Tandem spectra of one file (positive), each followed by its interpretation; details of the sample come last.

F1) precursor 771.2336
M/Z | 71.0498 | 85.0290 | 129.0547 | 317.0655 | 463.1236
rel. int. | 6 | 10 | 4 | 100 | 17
Tentatively COc1cc(-c2oc3cc(OC4OC(COC5OC(C)C(O)C(O)C5O)C(O)C(O)C4O)cc(O)c3c(=O)c2OC2OC(C)C(O)C(O)C2O)ccc1O or a related isomer (C34H42O20, [M+H]+). Class: Flavonoids. Retention time: 4.1 min.
Peak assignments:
  71.0498 C4H7O+
  85.0290 C4H5O2+
  317.0655 C16H13O7+
  463.1236 C22H23O11+

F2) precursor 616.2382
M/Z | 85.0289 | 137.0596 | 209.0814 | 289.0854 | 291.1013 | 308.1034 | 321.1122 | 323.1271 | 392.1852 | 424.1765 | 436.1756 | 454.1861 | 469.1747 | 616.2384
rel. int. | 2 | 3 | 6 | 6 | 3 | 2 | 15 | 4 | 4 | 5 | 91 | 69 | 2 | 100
Best ion formula, uncertain: C31H38NO12+. Retention time: 4.1 min.
Peak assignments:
  209.0814 C11H13O4+
  289.0854 C19H13O3+
  321.1122 C20H17O4+
  323.1271 C20H19O4+
  392.1852 C24H26NO4+
  424.1765 C24H26NO6+
  436.1756 C25H26NO6+
  454.1861 C25H28NO7+
  616.2384 C31H38NO12+ (precursor)

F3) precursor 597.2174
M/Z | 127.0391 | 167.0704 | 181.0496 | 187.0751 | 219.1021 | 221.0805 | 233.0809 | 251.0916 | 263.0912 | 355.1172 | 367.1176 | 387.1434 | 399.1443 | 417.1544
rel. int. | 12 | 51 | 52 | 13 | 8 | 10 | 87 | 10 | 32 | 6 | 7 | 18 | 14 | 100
Tentatively COc1cc(C(=O)C2COC(c3cc(OC)c(OC4OC(CO)C(O)C(O)C4O)c(OC)c3)C2CO)cc(OC)c1O or a related isomer (C28H36O14, [M+H]+). Retention time: 4.4 min.
Peak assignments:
  127.0391 C6H7O3+
  167.0704 C9H11O3+
  181.0496 C9H9O4+
  187.0751 C12H11O2+
  219.1021 C13H15O3+
  221.0805 C12H13O4+
  233.0809 C13H13O4+
  251.0916 C13H15O5+
  263.0912 C14H15O5+
  355.1172 C20H19O6+
  387.1434 C21H23O7+
  399.1443 C22H23O7+
  417.1544 C22H25O8+

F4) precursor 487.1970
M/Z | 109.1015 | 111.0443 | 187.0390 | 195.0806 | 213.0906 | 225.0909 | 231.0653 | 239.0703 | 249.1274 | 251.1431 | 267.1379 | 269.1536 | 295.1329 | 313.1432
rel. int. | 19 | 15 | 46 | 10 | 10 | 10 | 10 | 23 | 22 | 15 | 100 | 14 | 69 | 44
Best ion formula, uncertain: C26H31O9+. This scan alone may not settle the call. Retention time: 4.9 min.
Peak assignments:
  109.1015 C8H13+
  111.0443 C6H7O2+
  187.0390 C11H7O3+
  195.0806 C14H11O+
  213.0906 C14H13O2+
  225.0909 C15H13O2+
  231.0653 C13H11O4+
  239.0703 C15H11O3+
  249.1274 C18H17O+
  251.1431 C18H19O+
  267.1379 C18H19O2+
  269.1536 C18H21O2+
  295.1329 C19H19O3+
  313.1432 C19H21O4+

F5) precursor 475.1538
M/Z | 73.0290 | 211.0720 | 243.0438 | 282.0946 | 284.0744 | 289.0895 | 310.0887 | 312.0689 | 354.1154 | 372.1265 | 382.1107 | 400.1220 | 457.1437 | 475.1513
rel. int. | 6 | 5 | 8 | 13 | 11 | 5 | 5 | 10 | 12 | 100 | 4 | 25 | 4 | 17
Neutral losses: C2H5NO2 to 400.1220. Low-mass fragments fit 73.0290 C3H5O2+. Formula candidates: C23H27N2O7S+ (100% of fragment height). Retention time: 5.1 min.

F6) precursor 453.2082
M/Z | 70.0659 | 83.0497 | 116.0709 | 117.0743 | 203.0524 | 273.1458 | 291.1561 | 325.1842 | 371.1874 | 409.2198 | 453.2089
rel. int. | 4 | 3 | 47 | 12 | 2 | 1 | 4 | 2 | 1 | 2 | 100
Best ion formula, uncertain: C21H34NaO9+. This scan alone may not settle the call. Retention time: 5.0 min.

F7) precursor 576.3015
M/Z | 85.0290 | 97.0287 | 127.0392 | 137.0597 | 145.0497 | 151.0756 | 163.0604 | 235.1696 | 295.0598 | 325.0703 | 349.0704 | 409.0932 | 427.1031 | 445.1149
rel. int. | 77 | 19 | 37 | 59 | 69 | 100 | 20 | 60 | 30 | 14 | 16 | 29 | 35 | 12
C27H46NO12+; most likely C27H42O12 as [M+NH4]+. No structure assigned. This scan alone may not settle the call. Retention time: 4.6 min.
Peak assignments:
  85.0290 C4H5O2+
  97.0287 C5H5O2+
  127.0392 C6H7O3+
  137.0597 C8H9O2+
  145.0497 C6H9O4+
  151.0756 C9H11O2+
  163.0604 C6H11O5+
  235.1696 C15H23O2+
  295.0598 C17H11O5+

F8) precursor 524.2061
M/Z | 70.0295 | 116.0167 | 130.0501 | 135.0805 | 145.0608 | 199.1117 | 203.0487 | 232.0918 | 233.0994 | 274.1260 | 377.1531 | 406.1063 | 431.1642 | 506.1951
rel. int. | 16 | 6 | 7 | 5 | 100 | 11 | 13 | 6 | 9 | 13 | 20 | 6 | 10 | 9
Best ion formula, uncertain: C24H34N3O8S+. Retention time: 4.6 min.
Peak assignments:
  70.0295 C3H4NO+
  116.0167 C4H6NOS+
  130.0501 C5H8NO3+
  135.0805 C9H11O+
  145.0608 C5H9N2O3+
  199.1117 C14H15O+
  233.0994 C14H17OS+
  377.1531 C19H25N2O4S+
  406.1063 C18H20N3O6S+
  431.1642 C22H27N2O5S+ (loss of C2H7NO3)
  506.1951 C24H32N3O7S+ (loss of H2O)

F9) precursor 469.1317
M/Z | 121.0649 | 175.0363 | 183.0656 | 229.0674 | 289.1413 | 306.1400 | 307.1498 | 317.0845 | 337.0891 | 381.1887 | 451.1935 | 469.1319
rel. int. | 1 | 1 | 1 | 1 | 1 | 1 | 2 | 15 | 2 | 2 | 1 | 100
Likely Gaultherin, COC(=O)c1ccccc1OC1OC(COC2OCC(O)C(O)C2O)C(O)C(O)C1O or a close isomer (C19H26O12, [M+Na]+). Retention time: 4.0 min.
Chance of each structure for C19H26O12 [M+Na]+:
  Gaultherin, COC(=O)c1ccccc1OC1OC(COC2OCC(O)C(O)C2O)C(O)C(O)C1O, p=0.39
  something else, p=0.61
Peak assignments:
  175.0363 C8H8NaO3+
  183.0656 C9H11O4+
  317.0845 C11H18NaO9+
  337.0891 C14H18NaO8+
  469.1319 C19H26NaO12+ (precursor)

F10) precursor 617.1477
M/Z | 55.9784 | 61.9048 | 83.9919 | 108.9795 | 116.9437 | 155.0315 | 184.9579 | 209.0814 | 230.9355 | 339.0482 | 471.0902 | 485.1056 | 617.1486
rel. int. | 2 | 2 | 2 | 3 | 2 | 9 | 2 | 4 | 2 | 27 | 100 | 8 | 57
Tentatively COc1c(-c2ccc(O)c(OC3OCC(O)C(O)C3O)c2)oc2cc(OC3OC(C)C(O)C(O)C3O)cc(O)c2c1=O or a related isomer (C27H30O15, [M+Na]+). Retention time: 4.3 min.
Peak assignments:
  155.0315 C5H8NaO4+
  339.0482 C16H12NaO7+
  471.0902 C21H20NaO11+
  485.1056 C22H22NaO11+
  617.1486 C27H30NaO15+ (precursor)

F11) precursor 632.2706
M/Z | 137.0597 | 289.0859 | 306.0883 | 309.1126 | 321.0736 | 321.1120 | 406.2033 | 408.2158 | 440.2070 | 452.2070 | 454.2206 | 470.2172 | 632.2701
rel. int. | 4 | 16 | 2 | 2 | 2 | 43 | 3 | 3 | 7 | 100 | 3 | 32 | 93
C32H42NO12+; most likely C32H41NO12 as [M+H]+. No structure assigned. Retention time: 4.7 min.
Peak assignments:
  289.0859 C19H13O3+
  321.1120 C20H17O4+
  440.2070 C25H30NO6+
  452.2070 C26H30NO6+
  470.2172 C26H32NO7+
  632.2701 C32H42NO12+ (precursor)

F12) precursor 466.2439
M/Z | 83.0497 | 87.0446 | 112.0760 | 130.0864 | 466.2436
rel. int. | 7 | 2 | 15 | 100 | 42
Low-mass fragments fit 130.0864 C6H12NO2+, 112.0760 C6H10NO+, 83.0497 C5H7O+. Formula candidates: C24H36NO8+ (100% of fragment height). Retention time: 4.8 min.

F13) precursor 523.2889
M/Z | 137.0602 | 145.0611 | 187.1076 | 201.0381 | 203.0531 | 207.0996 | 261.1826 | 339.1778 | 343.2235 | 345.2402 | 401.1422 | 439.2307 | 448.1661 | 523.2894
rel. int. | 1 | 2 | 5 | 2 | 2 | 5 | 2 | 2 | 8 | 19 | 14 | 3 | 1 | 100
C26H44NaO9+; most likely C26H44O9 as [M+Na]+. No structure assigned. Retention time: 5.0 min.
Peak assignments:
  137.0602 C8H9O2+
  201.0381 C6H10NaO6+
  203.0531 C6H12NaO6+
  207.0996 C10H16NaO3+
  261.1826 C15H26NaO2+
  339.1778 C16H28NaO6+
  343.2235 C20H32NaO3+
  345.2402 C20H34NaO3+
  439.2307 C21H36NaO8+ (loss of C5H8O)
  523.2894 C26H44NaO9+ (precursor)

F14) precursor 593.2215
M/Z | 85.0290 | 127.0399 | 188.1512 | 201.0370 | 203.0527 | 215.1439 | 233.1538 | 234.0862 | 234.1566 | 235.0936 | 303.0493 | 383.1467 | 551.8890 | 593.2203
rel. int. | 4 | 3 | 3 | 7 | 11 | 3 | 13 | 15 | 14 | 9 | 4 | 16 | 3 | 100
Best ion formula, uncertain: C27H38NaO13+. Retention time: 4.5 min.
Peak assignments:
  85.0290 C4H5O2+
  127.0399 C6H7O3+
  201.0370 C6H10NaO6+
  203.0527 C6H12NaO6+
  215.1439 C15H19O+
  233.1538 C15H21O2+
  234.0862 C11H15NaO4+•
  235.0936 C11H16NaO4+
  383.1467 C20H24NaO6+
  593.2203 C27H38NaO13+ (precursor)

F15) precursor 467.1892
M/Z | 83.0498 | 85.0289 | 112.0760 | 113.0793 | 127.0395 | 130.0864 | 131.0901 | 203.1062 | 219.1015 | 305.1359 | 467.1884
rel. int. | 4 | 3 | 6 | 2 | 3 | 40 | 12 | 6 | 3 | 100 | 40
Neutral losses: C6H10O5 to 305.1359. Low-mass fragments fit 130.0864 C6H12NO2+, 112.0760 C6H10NO+. Retention time: 4.9 min.

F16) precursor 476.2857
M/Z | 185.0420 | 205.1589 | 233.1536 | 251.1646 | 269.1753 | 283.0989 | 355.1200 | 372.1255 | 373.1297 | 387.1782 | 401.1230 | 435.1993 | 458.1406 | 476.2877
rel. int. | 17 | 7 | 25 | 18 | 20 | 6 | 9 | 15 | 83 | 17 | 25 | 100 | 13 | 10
Best ion formula, uncertain: C23H42NO9+. Another ion of the same compound would help confirm this. Some main peaks are unassigned, so the spectrum may be mixed. Retention time: 5.1 min.

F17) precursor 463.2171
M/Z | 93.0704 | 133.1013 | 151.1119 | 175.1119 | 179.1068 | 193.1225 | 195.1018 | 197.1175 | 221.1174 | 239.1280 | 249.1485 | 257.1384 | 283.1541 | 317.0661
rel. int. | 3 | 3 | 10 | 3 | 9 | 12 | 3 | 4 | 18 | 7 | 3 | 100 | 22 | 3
Best ion formula, uncertain: C21H35O11+. This scan alone may not settle the call. Retention time: 4.2 min.
Peak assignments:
  151.1119 C10H15O+
  179.1068 C11H15O2+
  193.1225 C12H17O2+
  197.1175 C11H17O3+
  221.1174 C13H17O3+
  239.1280 C13H19O4+
  257.1384 C13H21O5+
  283.1541 C15H23O5+

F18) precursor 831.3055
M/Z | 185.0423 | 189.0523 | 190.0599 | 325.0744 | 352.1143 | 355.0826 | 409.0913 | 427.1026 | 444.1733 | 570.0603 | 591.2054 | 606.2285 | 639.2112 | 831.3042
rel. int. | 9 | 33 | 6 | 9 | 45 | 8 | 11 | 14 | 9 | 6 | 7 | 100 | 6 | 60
C39H52NaO18+; most likely C39H52O18 as [M+Na]+. No structure assigned. This scan alone may not settle the call. Retention time: 4.7 min.
Peak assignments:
  185.0423 C6H10NaO5+
  189.0523 C9H10NaO3+
  325.0744 C9H18NaO11+
  355.0826 C19H15O7+
  831.3042 C39H52NaO18+ (precursor)

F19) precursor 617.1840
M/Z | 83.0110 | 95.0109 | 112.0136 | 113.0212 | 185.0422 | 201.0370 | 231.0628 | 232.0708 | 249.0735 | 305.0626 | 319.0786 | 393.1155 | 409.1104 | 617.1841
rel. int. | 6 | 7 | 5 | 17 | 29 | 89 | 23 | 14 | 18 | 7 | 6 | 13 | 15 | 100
C28H34NaO14+; most likely C28H34O14 as [M+Na]+. No structure assigned. Retention time: 5.0 min.
Peak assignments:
  83.0110 C2H4NaO2+
  95.0109 C3H4NaO2+
  113.0212 C3H6NaO3+
  185.0422 C6H10NaO5+
  201.0370 C6H10NaO6+
  231.0628 C11H12NaO4+
  232.0708 C11H13NaO4+•
  249.0735 C11H14NaO5+
  305.0626 C13H14NaO7+
  319.0786 C14H16NaO7+
  393.1155 C17H22NaO9+
  409.1104 C17H22NaO10+
  617.1841 C28H34NaO14+ (precursor)

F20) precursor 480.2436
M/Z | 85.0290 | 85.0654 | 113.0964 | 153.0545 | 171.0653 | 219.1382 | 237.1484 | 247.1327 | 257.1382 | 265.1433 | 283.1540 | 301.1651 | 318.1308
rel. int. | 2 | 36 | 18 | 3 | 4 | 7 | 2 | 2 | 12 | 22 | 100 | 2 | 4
C21H38NO11+; most likely C21H34O11 as [M+NH4]+. No structure assigned. Retention time: 4.1 min.
Peak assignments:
  85.0654 C5H9O+
  113.0964 C7H13O+
  171.0653 C8H11O4+
  219.1382 C14H19O2+
  257.1382 C13H21O5+
  283.1540 C15H23O5+

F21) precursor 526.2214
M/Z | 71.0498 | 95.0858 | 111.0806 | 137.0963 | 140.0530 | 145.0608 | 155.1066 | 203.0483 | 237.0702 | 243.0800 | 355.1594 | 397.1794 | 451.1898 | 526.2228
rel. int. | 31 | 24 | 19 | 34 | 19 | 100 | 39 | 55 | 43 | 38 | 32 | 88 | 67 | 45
Neutral losses: C2H5NO2 to 451.1898, C5H7NO3 to 397.1794. Low-mass fragments fit 145.0608 C5H9N2O3+, 137.0963 C9H13O+, 111.0806 C7H11O+, 95.0858 C7H11+, 71.0498 C4H7O+. Formula candidates: C24H36N3O8S+ (100% of fragment height). Retention time: 4.6 min.

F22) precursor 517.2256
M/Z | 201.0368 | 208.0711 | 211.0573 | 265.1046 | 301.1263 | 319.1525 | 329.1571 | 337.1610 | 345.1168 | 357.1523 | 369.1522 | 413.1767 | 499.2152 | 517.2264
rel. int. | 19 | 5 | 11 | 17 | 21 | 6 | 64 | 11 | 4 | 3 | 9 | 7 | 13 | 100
C22H38NaO12+; most likely C22H38O12 as [M+Na]+. No structure assigned. Retention time: 4.3 min.
Peak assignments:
  201.0368 C6H10NaO6+
  211.0573 C8H12NaO5+
  265.1046 C12H18NaO5+
  301.1263 C12H22NaO7+
  319.1525 C16H24NaO5+
  329.1571 C14H26NaO7+
  337.1610 C16H26NaO6+
  357.1523 C15H26NaO8+
  369.1522 C16H26NaO8+
  413.1767 C18H30NaO9+
  499.2152 C22H36NaO11+ (loss of H2O)
  517.2264 C22H38NaO12+ (precursor)

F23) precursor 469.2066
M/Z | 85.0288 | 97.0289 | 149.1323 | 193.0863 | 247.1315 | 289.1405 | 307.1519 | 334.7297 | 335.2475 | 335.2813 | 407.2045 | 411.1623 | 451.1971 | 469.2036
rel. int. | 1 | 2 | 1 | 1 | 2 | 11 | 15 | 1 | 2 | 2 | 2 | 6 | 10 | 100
Best ion formula, uncertain: C21H34NaO10+. This scan alone may not settle the call. Retention time: 4.3 min.
Peak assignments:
  85.0288 C4H5O2+
  97.0289 C5H5O2+
  149.1323 C11H17+
  193.0863 C11H13O3+
  247.1315 C13H20NaO3+
  289.1405 C15H22NaO4+
  307.1519 C15H24NaO5+
  407.2045 C20H32NaO7+ (loss of CH2O3)
  411.1623 C18H28NaO9+ (loss of C3H6O)
  469.2036 C21H34NaO10+ (precursor)

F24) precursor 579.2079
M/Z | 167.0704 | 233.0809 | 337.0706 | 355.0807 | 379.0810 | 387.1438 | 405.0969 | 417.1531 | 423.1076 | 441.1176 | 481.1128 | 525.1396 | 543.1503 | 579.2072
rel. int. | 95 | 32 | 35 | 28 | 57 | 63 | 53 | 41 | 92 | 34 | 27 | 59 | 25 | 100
Ion formula C28H35O13+; adduct and structure open. This scan alone may not settle the call. Retention time: 4.2 min.

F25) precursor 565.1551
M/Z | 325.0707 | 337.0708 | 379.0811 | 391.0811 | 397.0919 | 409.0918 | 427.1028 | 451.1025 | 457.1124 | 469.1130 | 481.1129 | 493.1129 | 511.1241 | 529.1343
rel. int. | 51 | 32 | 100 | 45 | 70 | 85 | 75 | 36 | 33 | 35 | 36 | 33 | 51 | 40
Ion formula C26H29O14+; adduct and structure open. Retention time: 4.1 min.
Peak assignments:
  325.0707 C18H13O6+
  337.0708 C19H13O6+
  397.0919 C21H17O8+
  427.1028 C22H19O9+
  451.1025 C24H19O9+
  457.1124 C23H21O10+
  469.1130 C24H21O10+ (loss of C2H8O4)
  481.1129 C25H21O10+ (loss of CH8O4)
  493.1129 C26H21O10+ (loss of H8O4)
  511.1241 C26H23O11+ (loss of 3 H2O)
  529.1343 C26H25O12+ (loss of 2 H2O)

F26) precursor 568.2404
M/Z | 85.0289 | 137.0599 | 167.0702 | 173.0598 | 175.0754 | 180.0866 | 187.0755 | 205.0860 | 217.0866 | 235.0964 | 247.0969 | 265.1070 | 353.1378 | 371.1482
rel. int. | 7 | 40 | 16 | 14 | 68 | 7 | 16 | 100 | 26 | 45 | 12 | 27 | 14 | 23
Tentatively Isoeucommin A, COc1cc(C2OCC3C(c4cc(OC)c(O)c(OC)c4)OCC23)ccc1OC1OC(CO)C(O)C(O)C1O or a related isomer (C27H34O12, [M+NH4]+). Retention time: 4.7 min.
Chance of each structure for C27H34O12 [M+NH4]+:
  Isoeucommin A, COc1cc(C2OCC3C(c4cc(OC)c(O)c(OC)c4)OCC23)ccc1OC1OC(CO)C(O)C(O)C1O, p=0.26
  Eucommin A, COc1cc(C2OCC3C(c4cc(OC)c(OC5OC(CO)C(O)C(O)C5O)c(OC)c4)OCC23)ccc1O, p=0.11
  something else, p=0.63
Peak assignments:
  85.0289 C4H5O2+
  137.0599 C8H9O2+
  167.0702 C9H11O3+
  173.0598 C11H9O2+
  175.0754 C11H11O2+
  180.0866 C6H14NO5+
  187.0755 C12H11O2+
  205.0860 C12H13O3+
  217.0866 C13H13O3+
  235.0964 C13H15O4+
  247.0969 C14H15O4+
  265.1070 C14H17O5+
  371.1482 C21H23O6+

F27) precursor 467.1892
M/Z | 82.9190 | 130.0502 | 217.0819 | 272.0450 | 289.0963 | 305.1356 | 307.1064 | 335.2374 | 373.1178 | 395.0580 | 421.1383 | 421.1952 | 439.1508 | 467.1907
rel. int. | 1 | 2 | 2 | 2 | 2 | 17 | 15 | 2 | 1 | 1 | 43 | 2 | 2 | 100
Ion formula C21H32NaO10+; adduct and structure open. This scan alone may not settle the call. Retention time: 4.0 min.

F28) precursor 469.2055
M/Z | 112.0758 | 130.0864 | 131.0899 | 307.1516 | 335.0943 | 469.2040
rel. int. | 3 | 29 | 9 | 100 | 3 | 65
Best ion formula, uncertain: C21H34NaO10+. This scan alone may not settle the call. Retention time: 5.0 min.
Chance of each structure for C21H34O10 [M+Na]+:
  C=C1C(OC2OC(COC3OCC(O)C(O)C3O)C(O)C(O)C2O)CC2CC1C2(C)C, p=0.10
  something else, p=0.90
Peak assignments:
  307.1516 C15H24NaO5+
  469.2040 C21H34NaO10+ (precursor)

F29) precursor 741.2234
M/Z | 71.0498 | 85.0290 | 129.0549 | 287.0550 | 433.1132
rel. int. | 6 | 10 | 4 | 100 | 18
Tentatively CC1OC(Oc2c(-c3ccc(O)cc3)oc3cc(OC4OC(CO)C(O)C(O)C4OC4OC(C)C(O)C(O)C4O)cc(O)c3c2=O)C(O)C(O)C1O or a related isomer (C33H40O19, [M+H]+). Retention time: 4.0 min.
Chance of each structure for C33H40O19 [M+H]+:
  Kaempferol-3-Glucoside-2''-Rhamnoside-7-Rhamnoside, CC1OC(Oc2cc(O)c3c(=O)c(OC4OC(CO)C(O)C(O)C4OC4OC(C)C(O)C(O)C4O)c(-c4ccc(O)cc4)oc3c2)C(O)C(O)C1O, p=0.16
  CC1OC(Oc2cc(O)c3c(=O)c(OC4OC(C)C(O)C(O)C4OC4OC(CO)C(O)C(O)C4O)c(-c4ccc(O)cc4)oc3c2)C(O)C(O)C1O, p=0.10
  CC1OC(Oc2c(-c3ccc(O)cc3)oc3cc(OC4OC(CO)C(O)C(O)C4OC4OC(C)C(O)C(O)C4O)cc(O)c3c2=O)C(O)C(O)C1O, p=0.09
  CC1OC(Oc2cc(O)c3c(=O)c(OC4OC(C)C(OC5OC(CO)C(O)C(O)C5O)C(O)C4O)c(-c4ccc(O)cc4)oc3c2)C(O)C(O)C1O, p=0.08
  something else, p=0.57
Peak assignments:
  71.0498 C4H7O+
  85.0290 C4H5O2+
  287.0550 C15H11O6+
  433.1132 C21H21O10+

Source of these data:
Organism: Ratibida pinnata
Mass spectrometer: Orbitrap Fusion
Setting: botanical garden, adult live plants
Material: flower
Dataset: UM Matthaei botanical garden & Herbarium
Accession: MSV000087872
